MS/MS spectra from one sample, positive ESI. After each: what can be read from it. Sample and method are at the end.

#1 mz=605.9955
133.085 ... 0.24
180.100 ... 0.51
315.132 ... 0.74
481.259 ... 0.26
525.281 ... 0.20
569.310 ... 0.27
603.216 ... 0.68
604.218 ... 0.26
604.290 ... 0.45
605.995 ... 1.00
No confident match or formula. Retention 4.2 min.

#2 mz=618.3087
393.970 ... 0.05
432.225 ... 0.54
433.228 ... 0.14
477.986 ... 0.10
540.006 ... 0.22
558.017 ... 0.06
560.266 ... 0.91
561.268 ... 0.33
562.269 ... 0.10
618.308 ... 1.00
Likely formula C32H45N5O4S ([M+Na]+, ion C32H45N5NaO4S+). Retention 4.4 min.

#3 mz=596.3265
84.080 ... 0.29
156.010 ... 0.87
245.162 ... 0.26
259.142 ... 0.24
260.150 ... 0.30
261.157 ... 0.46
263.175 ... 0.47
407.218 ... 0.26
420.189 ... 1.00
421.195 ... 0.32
Likely formula C32H45N5O4S ([M+H]+, ion C32H46N5O4S+). A better scan would help confirm this. Retention 4.4 min.
Ranked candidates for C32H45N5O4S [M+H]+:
- CC(C)C(NC(=O)N(C)Cc1csc(C(C)(C)O)n1)C(=O)NC(Cc1ccccc1)CC(O)C(N)Cc1ccccc1 (45%)
- CC(C)C1=NC(CN(C)C(=O)NC(C(=O)NC(Cc2ccccc2)CC(O)C(N)Cc2ccccc2)C(C)C)=CS1=O (3%)
- CC(C)c1scc(CN(C)C(=O)NC(C(=O)NC(Cc2ccccc2)CC(O)C(N)Cc2ccccc2)C(C)C)[n+]1[O-] (3%)
- something else (49%)

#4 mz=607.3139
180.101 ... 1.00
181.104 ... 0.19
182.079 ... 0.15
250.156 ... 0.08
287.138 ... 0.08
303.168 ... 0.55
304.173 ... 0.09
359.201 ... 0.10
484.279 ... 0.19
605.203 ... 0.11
Likely formula C33H42N4O7 ([M+H]+, ion C33H43N4O7+). Class: Tetrapyrroles and derivatives. Retention 4.4 min.

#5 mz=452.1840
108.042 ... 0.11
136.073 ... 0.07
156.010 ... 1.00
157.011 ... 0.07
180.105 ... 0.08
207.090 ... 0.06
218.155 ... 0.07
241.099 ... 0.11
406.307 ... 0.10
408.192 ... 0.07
Likely formula C21H29N3O6S ([M+H]+, ion C21H30N3O6S+). Class: Benzene and substituted derivatives. Retention 4.5 min.
Ranked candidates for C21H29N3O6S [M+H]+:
- CC(C)CN(CC(O)C(Cc1ccc(O)cc1)NC(=O)O)S(=O)(=O)c1ccc(N)cc1 (in silico) (14%)
- something else (86%)

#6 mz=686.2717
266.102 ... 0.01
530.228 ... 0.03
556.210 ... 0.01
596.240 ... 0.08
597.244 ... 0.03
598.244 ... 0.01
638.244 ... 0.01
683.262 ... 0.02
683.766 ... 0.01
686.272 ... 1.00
Tentative formulas, best first: C42H40NO8+ (75% of fragment height). Retention 4.7 min.

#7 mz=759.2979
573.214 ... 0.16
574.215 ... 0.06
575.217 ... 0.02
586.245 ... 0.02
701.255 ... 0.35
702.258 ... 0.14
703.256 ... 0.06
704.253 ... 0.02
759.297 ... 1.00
Ion formula probably C37H48N6NaO6S2+. Retention 5.2 min.

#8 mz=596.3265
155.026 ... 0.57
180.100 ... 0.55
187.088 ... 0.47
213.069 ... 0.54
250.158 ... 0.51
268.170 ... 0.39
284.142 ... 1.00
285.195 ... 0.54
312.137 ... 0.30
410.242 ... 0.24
Likely formula C32H45N5O4S ([M+H]+, ion C32H46N5O4S+). A better scan would help confirm this. Retention 5.3 min.
Ranked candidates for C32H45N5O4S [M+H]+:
- CC(C)C(NC(=O)N(C)Cc1csc(C(C)(C)O)n1)C(=O)NC(Cc1ccccc1)CC(O)C(N)Cc1ccccc1 (45%)
- CC(C)C1=NC(CN(C)C(=O)NC(C(=O)NC(Cc2ccccc2)CC(O)C(N)Cc2ccccc2)C(C)C)=CS1=O (3%)
- CC(C)c1scc(CN(C)C(=O)NC(C(=O)NC(Cc2ccccc2)CC(O)C(N)Cc2ccccc2)C(C)C)[n+]1[O-] (3%)
- something else (49%)

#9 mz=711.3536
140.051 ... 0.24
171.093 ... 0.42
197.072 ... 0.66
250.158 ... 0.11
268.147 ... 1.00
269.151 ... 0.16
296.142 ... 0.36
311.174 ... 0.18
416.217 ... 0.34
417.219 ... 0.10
Likely formula C36H50N6O7S ([M+H]+, ion C36H51N6O7S+). Class: Carboxylic acids and derivatives. Retention 5.4 min.

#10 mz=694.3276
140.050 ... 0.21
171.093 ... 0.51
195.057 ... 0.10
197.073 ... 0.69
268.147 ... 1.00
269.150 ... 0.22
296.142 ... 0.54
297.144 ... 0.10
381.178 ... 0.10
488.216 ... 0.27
Tentative formulas, best first: C41H48N3O5S+ (100% of fragment height). Retention 6.0 min.

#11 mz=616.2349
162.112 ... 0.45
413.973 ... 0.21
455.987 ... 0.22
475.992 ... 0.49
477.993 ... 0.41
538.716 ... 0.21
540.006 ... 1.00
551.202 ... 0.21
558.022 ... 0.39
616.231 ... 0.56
Ion formula probably C35H35N3NaO6+. This ion alone may not settle the call. Some main peaks are unassigned, so the spectrum may be mixed. Retention 6.3 min.

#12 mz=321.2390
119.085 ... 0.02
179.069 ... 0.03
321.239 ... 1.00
Ion formula probably C18H34NaO3+. A better scan would help confirm this. Retention 7.2 min.

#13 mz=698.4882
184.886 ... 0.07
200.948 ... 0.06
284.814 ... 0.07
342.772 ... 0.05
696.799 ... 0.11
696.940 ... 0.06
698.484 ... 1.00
Ion formula probably C40H69NNaO7+. This ion alone may not settle the call. Retention 9.8 min.

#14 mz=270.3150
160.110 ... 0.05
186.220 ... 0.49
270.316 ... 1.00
Ion formula C18H40N+; adduct and structure open. A better scan would help confirm this. Retention 11.3 min.

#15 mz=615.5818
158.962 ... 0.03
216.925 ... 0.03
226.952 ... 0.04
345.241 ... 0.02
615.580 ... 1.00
Likely inorganic or metal-containing ion. A better scan would help confirm this. Retention 11.6 min.

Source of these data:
Species: Homo sapiens
Acquired on: maXis
Preparation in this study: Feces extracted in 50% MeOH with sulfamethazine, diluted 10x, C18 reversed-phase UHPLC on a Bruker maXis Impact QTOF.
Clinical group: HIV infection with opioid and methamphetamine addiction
Treatment: no buffer
Material: feces
Method: C18 RP-UHPLC, Bruker maXis Impact
Extract: 50% methanol
Dataset: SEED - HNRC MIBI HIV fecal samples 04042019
Tags: CMI, SEED, HIV, fecal, Human
Accession: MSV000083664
